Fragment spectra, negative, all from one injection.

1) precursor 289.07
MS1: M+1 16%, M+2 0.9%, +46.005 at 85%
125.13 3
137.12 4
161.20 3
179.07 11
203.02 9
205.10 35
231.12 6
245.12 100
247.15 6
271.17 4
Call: Tentative composition C15H13O6-. This scan alone may not settle the call. Elutes at 1141 s. Energy setting: 35.

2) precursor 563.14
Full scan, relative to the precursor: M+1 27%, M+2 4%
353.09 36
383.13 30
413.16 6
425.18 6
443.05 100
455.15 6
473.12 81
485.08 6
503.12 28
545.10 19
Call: Ion formula C26H27O14-; adduct and structure open. This scan alone may not settle the call. Elutes at 1189 s. Energy setting: 35.

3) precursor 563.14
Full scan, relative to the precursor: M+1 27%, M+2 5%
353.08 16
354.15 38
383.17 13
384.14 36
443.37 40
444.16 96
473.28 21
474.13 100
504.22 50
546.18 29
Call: Ion formula C26H27O14-; adduct and structure open. This scan alone may not settle the call. Elutes at 1195 s. Energy setting: 35.

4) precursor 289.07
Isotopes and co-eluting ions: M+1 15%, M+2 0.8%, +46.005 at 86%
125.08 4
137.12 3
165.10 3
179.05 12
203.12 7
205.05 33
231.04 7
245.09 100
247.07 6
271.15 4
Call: Tentative composition C15H13O6-. This scan alone may not settle the call. Elutes at 1143 s. Energy setting: 35.

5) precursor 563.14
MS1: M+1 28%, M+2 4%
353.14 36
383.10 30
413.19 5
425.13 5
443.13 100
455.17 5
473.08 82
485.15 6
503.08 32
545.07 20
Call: Ion formula C26H27O14-; adduct and structure open. This scan alone may not settle the call. Elutes at 1187 s. Energy setting: 35.

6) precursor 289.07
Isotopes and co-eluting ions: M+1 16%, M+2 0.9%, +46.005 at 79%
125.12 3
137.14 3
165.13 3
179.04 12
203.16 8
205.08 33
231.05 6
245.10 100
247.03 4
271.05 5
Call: Tentative composition C15H13O6-. This scan alone may not settle the call. Elutes at 1138 s. Energy setting: 35.

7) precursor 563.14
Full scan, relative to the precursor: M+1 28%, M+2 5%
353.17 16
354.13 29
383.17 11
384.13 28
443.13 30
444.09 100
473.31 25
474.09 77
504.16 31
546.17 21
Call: Ion formula C26H27O14-; adduct and structure open. This scan alone may not settle the call. Elutes at 1191 s. Energy setting: 35.

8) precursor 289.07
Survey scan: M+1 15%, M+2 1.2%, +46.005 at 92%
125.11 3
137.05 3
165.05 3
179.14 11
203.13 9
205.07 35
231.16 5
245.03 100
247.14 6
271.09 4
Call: Tentative composition C15H13O6-. This scan alone may not settle the call. Elutes at 1135 s. Energy setting: 35.

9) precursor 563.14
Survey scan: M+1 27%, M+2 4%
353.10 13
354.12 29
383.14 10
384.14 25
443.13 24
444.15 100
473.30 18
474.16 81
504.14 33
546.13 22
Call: Ion formula C26H27O14-; adduct and structure open. This scan alone may not settle the call. Elutes at 1190 s. Energy setting: 35.

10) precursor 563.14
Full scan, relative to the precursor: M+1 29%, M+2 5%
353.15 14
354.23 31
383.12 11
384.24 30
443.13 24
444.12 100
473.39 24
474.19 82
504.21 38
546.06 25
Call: Ion formula C26H27O14-; adduct and structure open. This scan alone may not settle the call. Elutes at 1194 s. Energy setting: 35.

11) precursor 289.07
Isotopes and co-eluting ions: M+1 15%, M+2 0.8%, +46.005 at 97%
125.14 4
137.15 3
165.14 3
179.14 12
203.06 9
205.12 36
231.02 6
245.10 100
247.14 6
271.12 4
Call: Tentative composition C15H13O6-. This scan alone may not settle the call. Elutes at 1145 s. Energy setting: 35.

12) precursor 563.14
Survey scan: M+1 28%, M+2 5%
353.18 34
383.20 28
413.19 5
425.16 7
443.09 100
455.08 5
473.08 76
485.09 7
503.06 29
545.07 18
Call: Ion formula C26H27O14-; adduct and structure open. This scan alone may not settle the call. Elutes at 1190 s. Energy setting: 35.

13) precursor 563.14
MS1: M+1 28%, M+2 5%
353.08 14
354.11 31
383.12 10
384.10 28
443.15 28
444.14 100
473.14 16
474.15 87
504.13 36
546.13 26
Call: Ion formula C26H27O14-; adduct and structure open. This scan alone may not settle the call. Elutes at 1192 s. Energy setting: 35.

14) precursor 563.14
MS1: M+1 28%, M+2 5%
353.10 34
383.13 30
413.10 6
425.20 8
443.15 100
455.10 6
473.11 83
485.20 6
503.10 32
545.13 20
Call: Tentative composition C26H27O14-. Elutes at 1192 s. Energy setting: 35.

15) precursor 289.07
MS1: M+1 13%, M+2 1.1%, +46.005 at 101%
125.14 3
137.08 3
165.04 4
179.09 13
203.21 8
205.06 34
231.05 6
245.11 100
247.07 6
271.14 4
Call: Tentative composition C15H13O6-. This scan alone may not settle the call. Elutes at 1134 s. Energy setting: 35.

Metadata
Listed for the study as a whole: Jatropha curcas, blank sample
Mass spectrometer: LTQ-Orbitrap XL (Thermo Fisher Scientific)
Sample: dev stage: stage 1 (female flower-buds); organism: Jatropha curcas; tissue: fruit; isolate: KDRI2022_SE15_JC0001
Dataset: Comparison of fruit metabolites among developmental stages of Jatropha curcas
